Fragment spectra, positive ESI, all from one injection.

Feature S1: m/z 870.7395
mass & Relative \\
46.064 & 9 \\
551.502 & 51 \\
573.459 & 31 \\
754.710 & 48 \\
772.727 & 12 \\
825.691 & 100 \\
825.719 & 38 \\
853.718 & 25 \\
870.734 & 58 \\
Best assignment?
Neutral losses: NH3 to 853.718, CH3NO to 825.719. By mass alone: 46.064 C2H8N+. It comes off at 9.7 min.

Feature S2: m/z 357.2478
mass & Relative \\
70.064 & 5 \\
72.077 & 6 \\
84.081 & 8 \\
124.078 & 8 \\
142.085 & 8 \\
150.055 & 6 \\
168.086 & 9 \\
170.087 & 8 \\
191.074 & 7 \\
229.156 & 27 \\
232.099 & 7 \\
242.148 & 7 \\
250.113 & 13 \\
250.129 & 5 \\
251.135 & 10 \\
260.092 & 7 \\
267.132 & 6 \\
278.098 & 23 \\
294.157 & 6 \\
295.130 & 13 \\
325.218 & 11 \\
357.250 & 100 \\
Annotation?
By mass alone: 84.081 C5H10N+, 70.064 C4H8N+. Possible markers: 84.081 (lysine or pipecolate immonium), 70.064 (proline immonium). It comes off at 8.4 min.

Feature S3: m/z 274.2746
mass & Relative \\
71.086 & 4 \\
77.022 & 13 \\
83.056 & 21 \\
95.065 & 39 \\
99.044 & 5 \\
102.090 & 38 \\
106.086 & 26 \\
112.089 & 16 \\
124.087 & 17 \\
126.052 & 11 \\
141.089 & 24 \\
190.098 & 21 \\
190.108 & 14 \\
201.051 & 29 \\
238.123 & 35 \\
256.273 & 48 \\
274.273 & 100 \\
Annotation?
By mass alone: 106.086 C4H12NO2+, 71.086 C5H11+. It comes off at 9.6 min.

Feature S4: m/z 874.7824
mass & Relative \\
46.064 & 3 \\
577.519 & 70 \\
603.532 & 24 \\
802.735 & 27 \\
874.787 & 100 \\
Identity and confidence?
Ion formula probably C55H104NO6+. It comes off at 9.7 min.
Assigned peaks: m/z 577.519 C37H69O4+; m/z 603.532 C39H71O4+; m/z 802.735 C55H96NO2+ (H8O4 lost); m/z 874.787 C55H104NO6+ (precursor)

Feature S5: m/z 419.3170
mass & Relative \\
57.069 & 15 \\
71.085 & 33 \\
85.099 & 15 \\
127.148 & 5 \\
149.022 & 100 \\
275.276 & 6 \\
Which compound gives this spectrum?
By mass alone: 127.148 C9H19+, 85.099 C6H13+, 71.085 C5H11+, 57.069 C4H9+. Candidate ion formulas, none certain: C26H43O4+, score 0.19. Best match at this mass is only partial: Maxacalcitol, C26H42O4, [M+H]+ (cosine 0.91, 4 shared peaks). It comes off at 9.5 min.

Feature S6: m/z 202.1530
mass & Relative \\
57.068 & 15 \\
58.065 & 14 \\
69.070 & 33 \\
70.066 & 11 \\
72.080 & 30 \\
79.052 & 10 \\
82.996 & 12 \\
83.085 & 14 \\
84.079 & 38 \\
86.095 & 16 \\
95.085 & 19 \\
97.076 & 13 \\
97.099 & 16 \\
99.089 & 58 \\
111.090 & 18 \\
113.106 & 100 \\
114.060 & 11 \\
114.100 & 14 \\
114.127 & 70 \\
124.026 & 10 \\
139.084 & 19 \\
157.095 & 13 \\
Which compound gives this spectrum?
Neutral losses: C2H7N to 157.095, C3H9NO2 to 111.090. By mass alone: 114.127 C7H16N+, 114.100 C5H12N3+, 113.106 C6H13N2+, 99.089 C5H11N2+, 97.099 C7H13+, 97.076 C5H9N2+, 86.095 C5H12N+, 84.079 C5H10N+, 83.085 C6H11+, 72.080 C4H10N+, 69.070 C5H9+, 58.065 C3H8N+, 57.068 C4H9+. Possible markers: 86.095 (leucine or isoleucine immonium), 84.079 (lysine or pipecolate immonium). Candidate ion formulas, none certain: C9H20N3O2+, score 0.22. It comes off at 8.8 min.

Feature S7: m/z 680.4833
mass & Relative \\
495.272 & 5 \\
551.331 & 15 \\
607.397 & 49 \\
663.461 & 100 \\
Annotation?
Neutral losses: NH3 to 663.461. Candidate ion formulas, none certain: C42H66NO6+, score 0.18. It comes off at 9.6 min.

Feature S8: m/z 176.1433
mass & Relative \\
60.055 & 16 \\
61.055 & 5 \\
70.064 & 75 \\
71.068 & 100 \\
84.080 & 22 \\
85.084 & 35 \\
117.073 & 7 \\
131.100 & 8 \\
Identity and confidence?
By mass alone: 84.080 C5H10N+, 70.064 C4H8N+. Possible markers: 84.080 (lysine or pipecolate immonium), 70.064 (proline immonium). It comes off at 8.7 min.

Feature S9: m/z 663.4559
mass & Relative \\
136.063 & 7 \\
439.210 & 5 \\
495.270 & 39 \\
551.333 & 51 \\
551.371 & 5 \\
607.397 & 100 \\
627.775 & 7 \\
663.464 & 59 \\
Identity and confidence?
Neutral losses: C4H8 to 607.397. Candidate ion formulas, none certain: C35H68O9P+, score 0.24. It comes off at 9.6 min.

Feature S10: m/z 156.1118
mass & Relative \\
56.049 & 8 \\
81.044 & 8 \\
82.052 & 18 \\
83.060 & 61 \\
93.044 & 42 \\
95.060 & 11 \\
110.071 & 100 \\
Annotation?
Ion C7H14N3O+, likely [M+H]+ of C7H13N3O; structure open. It comes off at 8.4 min.
Assigned peaks: m/z 56.049 C3H6N+ (C4H8N2O lost); m/z 81.044 C4H5N2+ (C3H9NO lost); m/z 83.060 C4H7N2+ (C3H7NO lost); m/z 93.044 C5H5N2+ (C2H9NO lost); m/z 95.060 C5H7N2+ (C2H7NO lost); m/z 110.071 C5H8N3+ (C2H6O lost)

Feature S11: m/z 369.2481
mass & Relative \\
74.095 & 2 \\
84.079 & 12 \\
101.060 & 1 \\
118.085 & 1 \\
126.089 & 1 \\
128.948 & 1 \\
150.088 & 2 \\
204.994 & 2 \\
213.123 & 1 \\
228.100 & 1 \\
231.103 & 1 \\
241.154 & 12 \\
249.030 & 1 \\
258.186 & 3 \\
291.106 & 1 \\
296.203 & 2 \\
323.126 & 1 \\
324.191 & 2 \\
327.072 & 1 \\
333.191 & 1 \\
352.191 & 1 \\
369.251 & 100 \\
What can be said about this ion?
Neutral losses: C2H7N to 324.191. By mass alone: 118.085 C5H12NO2+, 84.079 C5H10N+, 74.095 C4H12N+. Possible markers: 84.079 (lysine or pipecolate immonium). Candidate ion formulas, none certain: C16H38N2O5P+, score 0.26; C18H33N4O4+, score 0.08. It comes off at 8.6 min.

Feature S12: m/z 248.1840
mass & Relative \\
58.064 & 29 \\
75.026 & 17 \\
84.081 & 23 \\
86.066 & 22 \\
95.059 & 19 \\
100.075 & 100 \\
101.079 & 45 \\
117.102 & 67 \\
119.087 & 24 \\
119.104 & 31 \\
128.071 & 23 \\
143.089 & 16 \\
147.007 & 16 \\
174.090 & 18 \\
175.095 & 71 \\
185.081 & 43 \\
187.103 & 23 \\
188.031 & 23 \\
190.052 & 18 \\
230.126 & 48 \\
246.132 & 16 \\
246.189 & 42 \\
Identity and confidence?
By mass alone: 119.104 C6H15O2+, 84.081 C5H10N+, 58.064 C3H8N+. Possible markers: 84.081 (lysine or pipecolate immonium). It comes off at 8.5 min.

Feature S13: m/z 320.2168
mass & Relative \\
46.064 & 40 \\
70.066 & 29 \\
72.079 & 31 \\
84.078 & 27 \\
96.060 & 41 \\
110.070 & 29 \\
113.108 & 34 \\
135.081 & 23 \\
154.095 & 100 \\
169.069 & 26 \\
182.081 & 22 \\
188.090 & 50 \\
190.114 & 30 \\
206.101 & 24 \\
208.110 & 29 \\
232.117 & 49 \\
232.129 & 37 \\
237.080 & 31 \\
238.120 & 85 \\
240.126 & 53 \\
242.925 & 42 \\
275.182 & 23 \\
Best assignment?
By mass alone: 113.108 C6H13N2+, 72.079 C4H10N+, 70.066 C4H8N+, 46.064 C2H8N+. Possible markers: 70.066 (proline immonium). It comes off at 9.1 min.

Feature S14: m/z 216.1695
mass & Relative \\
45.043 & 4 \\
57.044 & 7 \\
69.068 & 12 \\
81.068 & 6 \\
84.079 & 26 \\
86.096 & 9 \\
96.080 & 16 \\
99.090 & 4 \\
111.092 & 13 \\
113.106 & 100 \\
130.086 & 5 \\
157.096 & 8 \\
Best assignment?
Ion formula probably C10H22N3O2+. It comes off at 8.4 min.
Assigned peaks: m/z 57.044 C2H5N2+ (C8H17NO2 lost); m/z 69.068 C5H9+ (C5H13N3O2 lost); m/z 81.068 C6H9+ (C4H13N3O2 lost); m/z 84.079 C5H10N+ (C5H12N2O2 lost); m/z 86.096 C5H12N+ (C5H10N2O2 lost); m/z 96.080 C6H10N+ (C4H12N2O2 lost); m/z 99.090 C5H11N2+ (C5H11NO2 lost); m/z 111.092 C6H11N2+ (C4H11NO2 lost); m/z 113.106 C6H13N2+ (C4H9NO2 lost); m/z 130.086 C6H12NO2+ (C4H10N2 lost); m/z 157.096 C7H13N2O2+ (C3H9N lost)

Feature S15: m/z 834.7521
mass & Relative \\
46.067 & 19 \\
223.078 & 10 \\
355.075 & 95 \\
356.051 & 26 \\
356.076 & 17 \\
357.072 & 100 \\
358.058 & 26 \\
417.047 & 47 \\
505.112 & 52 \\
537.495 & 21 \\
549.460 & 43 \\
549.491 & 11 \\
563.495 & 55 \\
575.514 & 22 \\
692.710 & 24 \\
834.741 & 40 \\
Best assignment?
Ion formula probably C52H100NO6+. It comes off at 9.6 min.

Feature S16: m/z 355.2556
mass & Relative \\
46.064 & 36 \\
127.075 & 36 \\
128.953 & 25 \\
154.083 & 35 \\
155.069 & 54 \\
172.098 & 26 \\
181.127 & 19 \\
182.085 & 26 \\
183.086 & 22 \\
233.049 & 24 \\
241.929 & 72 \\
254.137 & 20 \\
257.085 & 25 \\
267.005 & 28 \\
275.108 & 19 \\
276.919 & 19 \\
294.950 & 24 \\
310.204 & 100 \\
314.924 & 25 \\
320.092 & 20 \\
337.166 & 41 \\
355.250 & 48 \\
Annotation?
By mass alone: 46.064 C2H8N+. It comes off at 9.5 min.

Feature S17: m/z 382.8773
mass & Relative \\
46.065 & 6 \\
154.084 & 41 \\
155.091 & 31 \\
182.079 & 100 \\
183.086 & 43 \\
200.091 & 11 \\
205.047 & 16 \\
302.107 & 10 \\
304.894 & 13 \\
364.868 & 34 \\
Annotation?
Neutral losses: H2O to 364.868. By mass alone: 46.065 C2H8N+. It comes off at 9.6 min.

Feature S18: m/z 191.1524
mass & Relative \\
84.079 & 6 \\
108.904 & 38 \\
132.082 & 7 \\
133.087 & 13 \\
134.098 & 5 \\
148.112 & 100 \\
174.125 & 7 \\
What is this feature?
Ion C12H19N2+, likely [M+H]+ of C12H18N2; structure open. It comes off at 9.6 min.
Assigned peaks: m/z 84.079 C5H10N+ (C7H9N lost); m/z 148.112 C10H14N+ (C2H5N lost); m/z 174.125 C12H16N+ (NH3 lost)

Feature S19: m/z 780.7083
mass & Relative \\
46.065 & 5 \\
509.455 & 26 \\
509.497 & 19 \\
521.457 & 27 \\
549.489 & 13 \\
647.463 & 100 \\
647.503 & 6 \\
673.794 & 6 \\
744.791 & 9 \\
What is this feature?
Ion formula probably C48H94NO6+. Much of the strong signal is not assigned to this ion. It comes off at 9.6 min.

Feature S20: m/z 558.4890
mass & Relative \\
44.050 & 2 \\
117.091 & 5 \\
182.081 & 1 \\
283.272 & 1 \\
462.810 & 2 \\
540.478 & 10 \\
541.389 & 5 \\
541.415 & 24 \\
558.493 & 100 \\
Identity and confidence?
Neutral losses: H2O to 540.478. By mass alone: 44.050 C2H6N+. It comes off at 9.6 min.

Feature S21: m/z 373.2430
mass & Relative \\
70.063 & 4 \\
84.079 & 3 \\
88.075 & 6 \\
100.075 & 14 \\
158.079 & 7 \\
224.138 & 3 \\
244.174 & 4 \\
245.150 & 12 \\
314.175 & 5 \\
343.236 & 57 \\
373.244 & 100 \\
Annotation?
Neutral losses: CH2O to 343.236. By mass alone: 88.075 C4H10NO+, 84.079 C5H10N+, 70.063 C4H8N+. It comes off at 8.4 min.

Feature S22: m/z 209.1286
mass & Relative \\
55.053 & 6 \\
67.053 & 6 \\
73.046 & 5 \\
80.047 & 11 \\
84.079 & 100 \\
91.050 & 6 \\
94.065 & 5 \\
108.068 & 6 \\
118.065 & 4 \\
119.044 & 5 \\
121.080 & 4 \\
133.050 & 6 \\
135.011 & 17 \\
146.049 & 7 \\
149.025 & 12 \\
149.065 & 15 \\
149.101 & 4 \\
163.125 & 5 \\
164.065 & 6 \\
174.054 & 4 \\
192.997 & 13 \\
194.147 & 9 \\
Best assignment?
By mass alone: 84.079 C5H10N+, 55.053 C4H7+. Possible markers: 84.079 (lysine or pipecolate immonium). Candidate ion formulas, none certain: C11H17N2O2+, score 0.10. It comes off at 8.4 min.

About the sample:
Preparation in this study: UPLC-QTOF-MS of vinegar, positive mode.
Study design: Metabolites in vinegar were profiled by UPLC-QTOF-MS.
Run details: method: positive mode UPLC-QTOF; run type: pooled QC
Project: Analysis of metabolites in vinegar using UPLC-Qtof-MS
Tags: vinegar
MassIVE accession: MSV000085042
